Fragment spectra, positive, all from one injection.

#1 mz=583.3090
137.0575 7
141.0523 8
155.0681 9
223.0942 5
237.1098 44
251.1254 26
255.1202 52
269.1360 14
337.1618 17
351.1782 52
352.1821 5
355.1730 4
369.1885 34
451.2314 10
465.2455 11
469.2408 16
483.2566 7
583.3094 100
C28H48NaO11+; most likely C28H48O11 as [M+Na]+. No structure assigned. Likely class: Carboxylic acids and derivatives. This ion alone may not settle the call. Confidence 0.89. Eluted at 260 s.
Peak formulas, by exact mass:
  137.0575 C6H10NaO2+
  141.0523 C5H10NaO3+
  155.0681 C6H12NaO3+
  223.0942 C10H16NaO4+
  237.1098 C11H18NaO4+
  251.1254 C12H20NaO4+
  255.1202 C11H20NaO5+
  269.1360 C12H22NaO5+
  337.1618 C16H26NaO6+
  351.1782 C17H28NaO6+
  355.1730 C16H28NaO7+
  369.1885 C17H30NaO7+
  451.2314 C22H36NaO8+
  465.2455 C23H38NaO8+
  583.3094 precursor

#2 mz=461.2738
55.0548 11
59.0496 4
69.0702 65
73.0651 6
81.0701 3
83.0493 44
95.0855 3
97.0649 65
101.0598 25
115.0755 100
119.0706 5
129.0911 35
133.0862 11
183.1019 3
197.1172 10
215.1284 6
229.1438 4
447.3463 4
Best ion formula, uncertain: C23H41O9+. This ion alone may not settle the call. Confidence 0.81. Eluted at 260 s.
Peak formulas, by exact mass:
  55.0548 C4H7+
  69.0702 C5H9+
  73.0651 C4H9O+
  83.0493 C5H7O+
  97.0649 C6H9O+
  101.0598 C5H9O2+
  115.0755 C6H11O2+
  119.0706 C5H11O3+
  129.0911 C7H13O2+
  133.0862 C6H13O3+
  197.1172 C11H17O3+
  215.1284 C11H19O4+

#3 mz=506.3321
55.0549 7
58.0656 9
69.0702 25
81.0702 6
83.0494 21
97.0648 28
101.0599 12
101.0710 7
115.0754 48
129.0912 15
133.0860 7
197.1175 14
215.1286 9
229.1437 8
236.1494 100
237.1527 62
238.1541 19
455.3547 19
Best ion formula, uncertain: C25H48NO9+. This scan alone may not settle the call. Confidence 0.84. Eluted at 261 s.
Peak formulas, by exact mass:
  55.0549 C4H7+
  69.0702 C5H9+
  81.0702 C6H9+
  83.0494 C5H7O+
  97.0648 C6H9O+
  101.0599 C5H9O2+
  115.0754 C6H11O2+
  129.0912 C7H13O2+
  133.0860 C6H13O3+
  197.1175 C11H17O3+
  215.1286 C11H19O4+
  229.1437 C12H21O4+
  236.1494 C10H22NO5+
  237.1527 C17H19N+•

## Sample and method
Source given for the study: environmental samples
Instrument: Q Exactive
Preparation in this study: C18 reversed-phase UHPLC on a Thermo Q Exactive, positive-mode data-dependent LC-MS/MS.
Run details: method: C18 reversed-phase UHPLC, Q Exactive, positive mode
Title: EMP 500 Metabolomics
